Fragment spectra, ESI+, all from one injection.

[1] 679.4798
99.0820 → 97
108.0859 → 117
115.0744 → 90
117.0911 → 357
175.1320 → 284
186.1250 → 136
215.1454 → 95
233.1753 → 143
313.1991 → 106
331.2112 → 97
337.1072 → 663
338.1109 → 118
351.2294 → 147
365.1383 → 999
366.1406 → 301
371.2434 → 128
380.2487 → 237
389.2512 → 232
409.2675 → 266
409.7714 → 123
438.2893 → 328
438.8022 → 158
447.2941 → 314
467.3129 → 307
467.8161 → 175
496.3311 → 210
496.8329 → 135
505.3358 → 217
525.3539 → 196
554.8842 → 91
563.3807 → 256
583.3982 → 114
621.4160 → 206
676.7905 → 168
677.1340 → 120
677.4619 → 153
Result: Small ions: 99.0820 C6H11O+. No confident formula. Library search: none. Observed at 692 s.

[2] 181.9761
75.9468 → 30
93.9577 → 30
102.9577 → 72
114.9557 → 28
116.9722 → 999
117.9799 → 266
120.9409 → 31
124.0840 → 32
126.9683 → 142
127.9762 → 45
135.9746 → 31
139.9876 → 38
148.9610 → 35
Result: Likely inorganic or metal-containing ion. Confidence 0.80. Observed at 684 s.

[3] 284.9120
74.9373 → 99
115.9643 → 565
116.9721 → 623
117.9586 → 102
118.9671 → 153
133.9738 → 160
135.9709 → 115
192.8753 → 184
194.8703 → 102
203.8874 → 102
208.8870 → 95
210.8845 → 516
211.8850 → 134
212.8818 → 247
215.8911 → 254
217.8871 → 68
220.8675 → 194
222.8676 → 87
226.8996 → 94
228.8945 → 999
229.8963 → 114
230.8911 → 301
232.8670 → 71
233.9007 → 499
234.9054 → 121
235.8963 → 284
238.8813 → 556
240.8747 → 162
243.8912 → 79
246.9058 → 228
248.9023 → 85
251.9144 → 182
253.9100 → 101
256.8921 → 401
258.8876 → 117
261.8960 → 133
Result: Likely inorganic or metal-containing ion. Confidence 0.80. Observed at 694 s.

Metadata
Organism: Homo sapiens
Mass spectrometer: maXis
Preparation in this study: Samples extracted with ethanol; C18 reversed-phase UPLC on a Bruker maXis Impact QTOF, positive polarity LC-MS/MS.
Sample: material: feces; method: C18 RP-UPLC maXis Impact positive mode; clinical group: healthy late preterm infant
